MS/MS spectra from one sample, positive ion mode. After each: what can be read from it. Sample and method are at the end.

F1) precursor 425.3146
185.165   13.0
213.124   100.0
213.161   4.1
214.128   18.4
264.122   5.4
Best ion formula, uncertain: C27H41N2O2+. Some main peaks are unassigned, so the spectrum may be mixed. RT 199 s.

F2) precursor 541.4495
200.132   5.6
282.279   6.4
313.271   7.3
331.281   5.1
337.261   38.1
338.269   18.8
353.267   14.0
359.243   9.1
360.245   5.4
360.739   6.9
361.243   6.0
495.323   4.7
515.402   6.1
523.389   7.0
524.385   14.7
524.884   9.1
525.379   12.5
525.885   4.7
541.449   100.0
Best ion formula, uncertain: C38H57N2+. A better scan would help confirm this. RT 952 s.

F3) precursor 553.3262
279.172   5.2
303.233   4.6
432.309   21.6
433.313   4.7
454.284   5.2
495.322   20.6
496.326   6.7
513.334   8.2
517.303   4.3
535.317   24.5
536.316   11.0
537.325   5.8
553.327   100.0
Precursor loses H2O to 535.317. Ranked ion formulas (unconfirmed): C32H45N2O6+ (score 0.62, explains 84%). Assuming C32H45N2O6+: fragment formulas: 535.317 C32H43N2O5+, 517.303 C32H41N2O4+, 495.322 C30H43N2O4+, 432.309 C26H42NO4+, 303.233 C20H31O2+, 279.172 C15H23N2O3+. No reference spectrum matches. RT 817 s.

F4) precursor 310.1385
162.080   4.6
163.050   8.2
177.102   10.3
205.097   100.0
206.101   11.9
Ranked ion formulas (unconfirmed): C14H20N3O5+ (score 0.65, explains 91%). If right, neutral C14H19N3O5, [M+H]+. Assuming C14H20N3O5+: fragments: 205.097 C11H13N2O2+, 177.102 C10H13N2O+, 163.050 C8H7N2O2+. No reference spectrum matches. RT 202 s.

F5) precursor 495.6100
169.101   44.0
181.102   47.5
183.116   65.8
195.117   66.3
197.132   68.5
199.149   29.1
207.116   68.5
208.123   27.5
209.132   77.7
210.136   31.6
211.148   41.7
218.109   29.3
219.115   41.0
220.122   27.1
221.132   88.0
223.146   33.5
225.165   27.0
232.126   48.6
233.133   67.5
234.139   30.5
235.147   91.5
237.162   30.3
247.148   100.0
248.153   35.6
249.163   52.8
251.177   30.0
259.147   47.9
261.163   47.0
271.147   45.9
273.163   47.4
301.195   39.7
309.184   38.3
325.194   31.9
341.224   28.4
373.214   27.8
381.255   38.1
Small ions: 169.101 C13H13+. No formula scored well. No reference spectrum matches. RT 731 s.

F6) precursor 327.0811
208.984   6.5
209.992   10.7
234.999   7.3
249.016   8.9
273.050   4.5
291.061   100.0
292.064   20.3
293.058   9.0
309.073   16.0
Precursor loses H2O to 309.073, 2 H2O to 291.061. No formula scored well. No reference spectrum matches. RT 431 s.

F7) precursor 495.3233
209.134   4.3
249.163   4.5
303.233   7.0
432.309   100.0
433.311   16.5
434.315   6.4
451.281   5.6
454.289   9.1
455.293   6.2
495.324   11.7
Ranked ion formulas (unconfirmed): C27H47N2O4S+ (score 0.23, explains 90%). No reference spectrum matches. RT 795 s.

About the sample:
Species: Sorangium cellulosum
Mass spectrometer: maXis 4G
Preparation in this study: Culture extracts (pools of three biological replicates) and medium blank extracts; LC-MS on maXis 4G qTOF, auto-MS2 versus SPL-MS2 acquisition.
Strain: So ce38
Medium: H medium
Extract: culture extract
Method: SPL-MS2
Project: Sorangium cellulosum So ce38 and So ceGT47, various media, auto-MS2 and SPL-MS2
